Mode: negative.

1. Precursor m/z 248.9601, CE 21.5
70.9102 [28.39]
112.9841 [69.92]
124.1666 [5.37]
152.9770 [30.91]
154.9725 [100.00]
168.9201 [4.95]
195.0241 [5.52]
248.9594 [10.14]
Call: Likely inorganic or metal-containing ion. It comes off at 1279 s.

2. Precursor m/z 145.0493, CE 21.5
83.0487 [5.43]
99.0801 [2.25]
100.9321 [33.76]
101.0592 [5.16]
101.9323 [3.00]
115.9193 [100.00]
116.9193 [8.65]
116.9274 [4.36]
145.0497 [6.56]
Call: Likely inorganic or metal-containing ion. The spectrum may be mixed. It comes off at 1280 s.

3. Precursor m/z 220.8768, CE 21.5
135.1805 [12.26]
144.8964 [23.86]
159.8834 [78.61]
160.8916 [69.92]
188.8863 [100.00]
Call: Likely inorganic or metal-containing ion. It comes off at 1280 s.

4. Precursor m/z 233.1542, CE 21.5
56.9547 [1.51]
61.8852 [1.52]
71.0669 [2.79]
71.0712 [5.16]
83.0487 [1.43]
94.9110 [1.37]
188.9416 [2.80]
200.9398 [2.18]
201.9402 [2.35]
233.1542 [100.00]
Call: Likely inorganic or metal-containing ion. A better scan would help confirm this. It comes off at 1280 s.

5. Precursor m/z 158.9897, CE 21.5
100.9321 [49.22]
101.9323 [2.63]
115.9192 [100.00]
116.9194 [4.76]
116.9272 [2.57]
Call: Likely inorganic or metal-containing ion. The spectrum may be mixed. It comes off at 1280 s.

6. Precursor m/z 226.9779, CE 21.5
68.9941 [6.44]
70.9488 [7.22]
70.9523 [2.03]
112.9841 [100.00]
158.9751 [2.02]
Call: Likely inorganic or metal-containing ion. A better scan would help confirm this. It comes off at 1281 s.

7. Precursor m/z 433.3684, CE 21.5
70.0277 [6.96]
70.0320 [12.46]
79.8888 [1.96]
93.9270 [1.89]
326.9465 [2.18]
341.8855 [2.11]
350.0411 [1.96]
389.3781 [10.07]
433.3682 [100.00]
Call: Ion formula probably C28H49O3-. It comes off at 1281 s.

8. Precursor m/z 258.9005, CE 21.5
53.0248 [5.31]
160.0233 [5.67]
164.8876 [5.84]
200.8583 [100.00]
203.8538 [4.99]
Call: Likely inorganic or metal-containing ion. It comes off at 1281 s.

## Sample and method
Organism or sample type: Solanum lycopersicum
Acquired on: Thermo Q Exactive Plus Orbitrap
Treatment: control (no waterlogging)
Material: roots
Method: C30 reversed phase, negative mode
Extract: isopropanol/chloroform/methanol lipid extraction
Strain: Moneymaker
Data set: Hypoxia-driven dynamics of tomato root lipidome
